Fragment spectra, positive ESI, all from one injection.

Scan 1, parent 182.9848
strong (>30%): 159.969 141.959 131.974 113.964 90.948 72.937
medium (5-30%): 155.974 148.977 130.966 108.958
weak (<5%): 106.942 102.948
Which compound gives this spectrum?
Likely inorganic or metal-containing ion. (p = 0.80). Elutes at 0.0 min.

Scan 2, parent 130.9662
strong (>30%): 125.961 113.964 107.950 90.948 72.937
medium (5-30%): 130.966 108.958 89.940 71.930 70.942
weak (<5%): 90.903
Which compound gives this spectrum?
Likely inorganic or metal-containing ion. (p = 0.80). Elutes at 0.0 min.

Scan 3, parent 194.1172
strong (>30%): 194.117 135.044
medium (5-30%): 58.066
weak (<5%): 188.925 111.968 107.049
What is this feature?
Neutral losses: C3H9N to 135.044. [M]+ of C11H16NO2; a weak lead is (4-carboxyphenyl)methyl-trimethylazanium, C[N+](C)(C)Cc1ccc(C(=O)O)cc1 or something close to it. (p = 0.52). Elutes at 0.0 min.
Structure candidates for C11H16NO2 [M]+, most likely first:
0.48 (4-carboxyphenyl)methyl-trimethylazanium, C[N+](C)(C)Cc1ccc(C(=O)O)cc1
0.06 (3-carboxyphenyl)methyl-trimethylazanium, C[N+](C)(C)Cc1cccc(C(=O)O)c1
0.46 other

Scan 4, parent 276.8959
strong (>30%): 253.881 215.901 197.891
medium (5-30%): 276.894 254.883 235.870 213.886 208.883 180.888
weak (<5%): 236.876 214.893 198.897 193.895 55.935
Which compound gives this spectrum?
Likely inorganic or metal-containing ion. (p = 0.80). Elutes at 0.1 min.

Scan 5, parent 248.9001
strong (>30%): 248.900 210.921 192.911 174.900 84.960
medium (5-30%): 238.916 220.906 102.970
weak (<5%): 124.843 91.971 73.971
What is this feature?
Likely inorganic or metal-containing ion. (p = 0.80). Elutes at 0.1 min.

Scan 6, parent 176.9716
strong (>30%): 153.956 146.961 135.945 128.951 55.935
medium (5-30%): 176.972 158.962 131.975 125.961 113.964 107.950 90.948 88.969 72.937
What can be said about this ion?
Likely inorganic or metal-containing ion. (p = 0.80). Elutes at 0.1 min.

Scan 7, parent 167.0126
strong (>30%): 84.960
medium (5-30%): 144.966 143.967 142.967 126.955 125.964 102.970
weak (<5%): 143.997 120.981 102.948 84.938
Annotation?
Likely inorganic or metal-containing ion. (p = 0.80). Elutes at 0.1 min.

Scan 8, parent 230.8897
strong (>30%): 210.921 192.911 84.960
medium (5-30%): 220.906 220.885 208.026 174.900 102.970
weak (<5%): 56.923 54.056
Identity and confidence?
Likely inorganic or metal-containing ion. (p = 0.80). Elutes at 0.1 min.

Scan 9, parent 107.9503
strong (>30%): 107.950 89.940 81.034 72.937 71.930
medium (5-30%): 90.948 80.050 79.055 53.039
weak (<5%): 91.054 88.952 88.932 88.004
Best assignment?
Likely inorganic or metal-containing ion. (p = 0.80). Elutes at 0.1 min.

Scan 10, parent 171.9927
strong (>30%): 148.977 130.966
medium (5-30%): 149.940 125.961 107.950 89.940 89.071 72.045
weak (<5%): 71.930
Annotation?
Likely inorganic or metal-containing ion. (p = 0.80). Elutes at 0.1 min.

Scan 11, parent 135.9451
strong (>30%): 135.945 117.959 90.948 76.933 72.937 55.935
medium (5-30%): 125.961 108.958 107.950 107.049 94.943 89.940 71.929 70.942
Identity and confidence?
Likely inorganic or metal-containing ion. (p = 0.80). Elutes at 0.1 min.

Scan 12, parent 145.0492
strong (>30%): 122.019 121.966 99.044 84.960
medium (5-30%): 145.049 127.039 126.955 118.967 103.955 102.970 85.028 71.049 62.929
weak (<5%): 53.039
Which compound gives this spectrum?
Neutral losses: H2O to 127.039, CH2O2 to 99.044, C2H4O2 to 85.028, C2H2O3 to 71.049. Fragment formulas: 127.039 C6H7O3+, 99.044 C5H7O2+, 85.028 C4H5O2+. The ion is C6H9O4+. Much of the strong signal is not assigned to this ion. Elutes at 0.1 min.

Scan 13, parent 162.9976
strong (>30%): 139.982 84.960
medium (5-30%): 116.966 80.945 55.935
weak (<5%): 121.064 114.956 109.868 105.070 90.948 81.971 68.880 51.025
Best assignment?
Likely inorganic or metal-containing ion. (p = 0.80). Elutes at 0.1 min.

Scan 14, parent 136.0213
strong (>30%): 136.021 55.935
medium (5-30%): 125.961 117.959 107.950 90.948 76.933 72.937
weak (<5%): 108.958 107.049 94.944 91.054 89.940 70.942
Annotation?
Likely inorganic or metal-containing ion. (p = 0.80). Elutes at 0.1 min.

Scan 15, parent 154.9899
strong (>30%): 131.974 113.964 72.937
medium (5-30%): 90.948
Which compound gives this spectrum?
Likely inorganic or metal-containing ion. (p = 0.80). Elutes at 0.1 min.

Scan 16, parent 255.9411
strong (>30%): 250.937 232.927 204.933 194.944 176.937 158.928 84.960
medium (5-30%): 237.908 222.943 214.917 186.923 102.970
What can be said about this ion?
Likely inorganic or metal-containing ion. (p = 0.80). Elutes at 0.2 min.

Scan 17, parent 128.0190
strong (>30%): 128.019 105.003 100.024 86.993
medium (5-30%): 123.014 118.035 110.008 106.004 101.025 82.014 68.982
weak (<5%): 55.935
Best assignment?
Likely magnesium adduct ion: MgC3H6NO3+. (p = 0.73). Elutes at 0.2 min.

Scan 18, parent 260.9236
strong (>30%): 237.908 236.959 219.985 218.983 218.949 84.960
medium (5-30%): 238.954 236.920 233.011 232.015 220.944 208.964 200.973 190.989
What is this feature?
Likely inorganic or metal-containing ion. (p = 0.80). Elutes at 0.2 min.

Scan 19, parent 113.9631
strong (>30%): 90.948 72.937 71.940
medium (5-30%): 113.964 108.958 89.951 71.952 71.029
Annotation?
Likely inorganic or metal-containing ion. (p = 0.80). Elutes at 0.2 min.

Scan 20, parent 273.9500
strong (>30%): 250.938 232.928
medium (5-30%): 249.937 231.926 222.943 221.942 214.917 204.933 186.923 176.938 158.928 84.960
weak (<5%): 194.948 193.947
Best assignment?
Likely inorganic or metal-containing ion. (p = 0.80). Elutes at 0.2 min.

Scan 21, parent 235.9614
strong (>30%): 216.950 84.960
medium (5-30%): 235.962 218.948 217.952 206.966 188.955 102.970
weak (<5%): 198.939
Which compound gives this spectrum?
Likely inorganic or metal-containing ion. (p = 0.80). Elutes at 0.2 min.

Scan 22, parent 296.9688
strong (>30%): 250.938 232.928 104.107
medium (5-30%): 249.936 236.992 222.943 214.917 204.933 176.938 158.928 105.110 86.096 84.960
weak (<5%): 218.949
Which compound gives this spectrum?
Likely inorganic or metal-containing ion. (p = 0.80). Elutes at 0.2 min.

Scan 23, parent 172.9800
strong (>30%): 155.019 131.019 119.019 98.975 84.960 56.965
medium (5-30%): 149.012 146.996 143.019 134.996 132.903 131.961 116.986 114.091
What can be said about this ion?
Likely inorganic or metal-containing ion. A better scan would help confirm this. (p = 0.75). Elutes at 0.2 min.

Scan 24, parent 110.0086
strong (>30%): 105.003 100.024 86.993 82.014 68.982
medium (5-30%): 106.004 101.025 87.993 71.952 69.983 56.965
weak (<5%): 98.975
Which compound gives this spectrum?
Likely magnesium adduct ion: MgC3H4NO2+. (p = 0.96). Elutes at 0.2 min.

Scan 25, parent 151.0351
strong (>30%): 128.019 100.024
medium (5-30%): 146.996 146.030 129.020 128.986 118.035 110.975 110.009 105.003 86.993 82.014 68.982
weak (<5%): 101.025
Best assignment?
Likely magnesium adduct ion: MgC5H7N2O2+. (p = 0.79). Elutes at 0.2 min.

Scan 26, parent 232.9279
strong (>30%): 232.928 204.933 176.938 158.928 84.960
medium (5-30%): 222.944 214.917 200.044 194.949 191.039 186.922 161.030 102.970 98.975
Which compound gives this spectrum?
Likely inorganic or metal-containing ion. (p = 0.80). Elutes at 0.2 min.

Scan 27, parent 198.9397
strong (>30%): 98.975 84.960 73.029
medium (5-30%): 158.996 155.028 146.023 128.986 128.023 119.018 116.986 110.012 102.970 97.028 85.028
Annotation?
Likely inorganic or metal-containing ion. A better scan would help confirm this. (p = 0.78). Elutes at 0.2 min.

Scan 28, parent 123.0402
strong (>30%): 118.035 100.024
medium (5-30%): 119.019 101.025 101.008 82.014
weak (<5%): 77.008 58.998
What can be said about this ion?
Likely magnesium adduct ion: MgC4H7N2O+. (p = 0.82). Elutes at 0.2 min.

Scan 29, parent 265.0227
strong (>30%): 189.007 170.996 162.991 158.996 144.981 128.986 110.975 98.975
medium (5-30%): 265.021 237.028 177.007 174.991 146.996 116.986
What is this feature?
Likely calcium adduct ion: CaC7H13O8+. (p = 0.97). Elutes at 0.2 min.

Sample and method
Instrument: Q Exactive
Preparation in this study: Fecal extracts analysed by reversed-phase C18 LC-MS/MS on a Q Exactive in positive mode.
Run type: medium control
Dataset: ONR Primary - Rat - fecal
